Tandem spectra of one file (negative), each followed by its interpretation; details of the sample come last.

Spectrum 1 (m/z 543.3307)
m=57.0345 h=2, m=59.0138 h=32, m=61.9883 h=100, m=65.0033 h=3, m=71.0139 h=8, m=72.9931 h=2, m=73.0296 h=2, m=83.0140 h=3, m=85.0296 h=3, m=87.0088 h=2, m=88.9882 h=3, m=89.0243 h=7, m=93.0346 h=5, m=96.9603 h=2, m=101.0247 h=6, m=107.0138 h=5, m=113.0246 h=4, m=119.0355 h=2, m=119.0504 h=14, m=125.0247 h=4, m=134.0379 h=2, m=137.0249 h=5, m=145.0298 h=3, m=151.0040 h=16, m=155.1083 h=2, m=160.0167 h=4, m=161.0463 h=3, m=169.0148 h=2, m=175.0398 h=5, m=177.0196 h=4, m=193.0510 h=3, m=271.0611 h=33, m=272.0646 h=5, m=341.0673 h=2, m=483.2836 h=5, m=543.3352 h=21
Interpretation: Best ion formula, uncertain: C32H47O7-. The call may need more than this one scan. CE 27.5.

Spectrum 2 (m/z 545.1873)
m=59.0137 h=2, m=61.9883 h=5, m=65.0032 h=2, m=71.0139 h=2, m=83.0137 h=1, m=85.0297 h=1, m=88.9882 h=1, m=89.0245 h=1, m=93.0347 h=51 <C6H5O->, m=94.0381 h=2, m=101.0245 h=1, m=107.0141 h=2, m=113.0244 h=1, m=123.0454 h=4 <C7H7O2->, m=125.0247 h=5 <C6H5O3->, m=137.0246 h=100 <C7H5O3->, m=138.0279 h=4, m=151.0038 h=9, m=167.0350 h=10 <C8H7O4->, m=175.0042 h=1, m=187.0766 h=5 <C12H11O2->, m=191.0354 h=2, m=202.0634 h=1, m=215.0714 h=4 <C13H11O3->, m=231.1028 h=1, m=339.0876 h=3, m=365.1030 h=3, m=383.1132 h=9 <C21H19O7- (loss of C3H14O7)>, m=383.2062 h=1, m=384.1186 h=1, m=501.1396 h=2, m=545.1895 h=6 <C24H33O14- (precursor)>
Interpretation: C24H33O14-; most likely C24H34O14 as [M-H]-. No structure assigned. CE 27.5.

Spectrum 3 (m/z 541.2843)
m=55.0188 h=4, m=57.0344 h=4 <C3H5O->, m=59.0138 h=79 <C2H3O2->, m=61.9883 h=100, m=69.0345 h=2, m=71.0138 h=51 <C3H3O2->, m=71.0415 h=3, m=72.9931 h=4, m=73.0295 h=17 <C3H5O2->, m=83.0139 h=8 <C4H3O2->, m=85.0296 h=22 <C4H5O2->, m=87.0086 h=3, m=88.9883 h=2, m=89.0244 h=25 <C3H5O3->, m=95.0137 h=3, m=96.9603 h=2, m=97.0296 h=2, m=99.0090 h=8 <C4H3O3->, m=101.0245 h=50 <C4H5O3->, m=109.0296 h=3, m=113.0245 h=22 <C5H5O3->, m=119.0352 h=12 <C4H7O4->, m=123.0455 h=3, m=125.0245 h=9 <C6H5O3->, m=137.0244 h=5 <C7H5O3->, m=143.0349 h=4 <C6H7O4->, m=151.0041 h=2, m=151.0402 h=3, m=159.0296 h=4, m=161.0248 h=2, m=161.0459 h=20 <C6H9O5->, m=179.0562 h=9 <C6H11O6->, m=319.2123 h=15 <C16H31O6->, m=481.2665 h=74 <C22H41O11- (loss of C2H4O2)>, m=482.2703 h=12, m=505.3511 h=4
Interpretation: Composition C24H45O13-; not identified further. CE 27.5.

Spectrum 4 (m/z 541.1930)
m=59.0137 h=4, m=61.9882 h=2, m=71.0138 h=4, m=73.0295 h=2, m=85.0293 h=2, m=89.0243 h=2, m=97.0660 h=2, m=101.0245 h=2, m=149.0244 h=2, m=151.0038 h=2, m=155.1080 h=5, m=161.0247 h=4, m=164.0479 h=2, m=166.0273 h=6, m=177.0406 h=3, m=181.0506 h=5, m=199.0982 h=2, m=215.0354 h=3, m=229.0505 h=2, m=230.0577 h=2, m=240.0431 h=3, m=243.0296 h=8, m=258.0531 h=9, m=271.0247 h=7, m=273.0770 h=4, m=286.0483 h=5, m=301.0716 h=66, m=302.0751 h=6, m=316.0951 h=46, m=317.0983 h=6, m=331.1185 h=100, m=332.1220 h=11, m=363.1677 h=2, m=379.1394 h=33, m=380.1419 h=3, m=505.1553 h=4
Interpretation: Fragments with one fitting formula: 155.1080 C9H15O2-. Candidate ion formulas, none certain: C26H29N4O9-, score 0.16. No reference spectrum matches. CE 27.5.

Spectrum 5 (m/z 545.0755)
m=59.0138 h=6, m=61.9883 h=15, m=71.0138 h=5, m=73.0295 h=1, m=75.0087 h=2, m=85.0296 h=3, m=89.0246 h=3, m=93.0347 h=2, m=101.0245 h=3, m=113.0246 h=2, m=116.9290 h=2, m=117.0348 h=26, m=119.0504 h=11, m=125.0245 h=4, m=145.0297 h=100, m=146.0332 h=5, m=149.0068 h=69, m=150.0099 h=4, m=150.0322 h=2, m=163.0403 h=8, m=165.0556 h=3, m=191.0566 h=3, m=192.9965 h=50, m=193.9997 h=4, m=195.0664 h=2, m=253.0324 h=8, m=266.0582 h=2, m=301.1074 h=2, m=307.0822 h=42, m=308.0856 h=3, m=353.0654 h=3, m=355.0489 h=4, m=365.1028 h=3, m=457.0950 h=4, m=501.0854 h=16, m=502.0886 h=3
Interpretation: Mass differences fit CO2 to 501.0854. Fragments with one fitting formula: 71.0138 C3H3O2-, 59.0138 C2H3O2-. No confident formula. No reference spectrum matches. CE 27.5.

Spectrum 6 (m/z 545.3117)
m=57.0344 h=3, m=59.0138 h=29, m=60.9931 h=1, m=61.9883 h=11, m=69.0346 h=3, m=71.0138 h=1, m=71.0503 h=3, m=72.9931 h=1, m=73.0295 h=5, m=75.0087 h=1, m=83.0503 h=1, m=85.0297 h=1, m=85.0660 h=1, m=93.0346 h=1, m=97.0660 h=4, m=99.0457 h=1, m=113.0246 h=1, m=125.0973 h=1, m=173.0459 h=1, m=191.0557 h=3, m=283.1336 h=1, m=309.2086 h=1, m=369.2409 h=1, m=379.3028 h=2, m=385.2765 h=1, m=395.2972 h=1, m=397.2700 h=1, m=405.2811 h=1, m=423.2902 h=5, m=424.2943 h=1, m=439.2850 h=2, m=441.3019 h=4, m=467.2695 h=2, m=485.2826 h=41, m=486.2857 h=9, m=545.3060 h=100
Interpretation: Fragments with one fitting formula: 97.0660 C6H9O-, 73.0295 C3H5O2-, 71.0503 C4H7O-, 69.0346 C4H5O-, 59.0138 C2H3O2-, 57.0344 C3H5O-. No confident formula. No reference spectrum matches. CE 27.5.

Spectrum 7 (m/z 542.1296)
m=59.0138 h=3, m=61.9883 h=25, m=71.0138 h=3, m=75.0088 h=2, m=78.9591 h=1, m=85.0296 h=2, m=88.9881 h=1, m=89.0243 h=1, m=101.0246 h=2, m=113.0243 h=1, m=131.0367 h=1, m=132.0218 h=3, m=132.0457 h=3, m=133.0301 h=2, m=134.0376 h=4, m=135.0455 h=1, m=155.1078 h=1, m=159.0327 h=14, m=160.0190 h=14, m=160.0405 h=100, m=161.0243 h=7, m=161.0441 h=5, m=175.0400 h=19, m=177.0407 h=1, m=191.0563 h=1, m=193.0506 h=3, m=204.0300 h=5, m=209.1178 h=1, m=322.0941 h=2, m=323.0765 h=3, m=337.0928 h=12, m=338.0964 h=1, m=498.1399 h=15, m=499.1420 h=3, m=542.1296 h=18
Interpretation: Mass differences fit CO2 to 498.1399. Candidate ion formulas, none certain: C26H24NO12-, score 0.81. Under C26H24NO12-: fragments: 498.1399 C25H24NO10-, 337.0928 C16H17O8-, 204.0300 C10H6NO4-, 175.0400 C10H7O3-, 160.0405 C9H6NO2-. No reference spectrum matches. CE 27.5.

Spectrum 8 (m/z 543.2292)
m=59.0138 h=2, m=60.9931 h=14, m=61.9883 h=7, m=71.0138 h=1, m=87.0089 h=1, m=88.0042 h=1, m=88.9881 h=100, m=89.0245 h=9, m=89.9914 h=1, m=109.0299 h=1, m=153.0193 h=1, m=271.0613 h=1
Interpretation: Fragments with one fitting formula: 89.0245 C3H5O3-. Candidate ion formulas, none certain: C35H31N2O4-, score 0.27. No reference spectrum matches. CE 27.5.
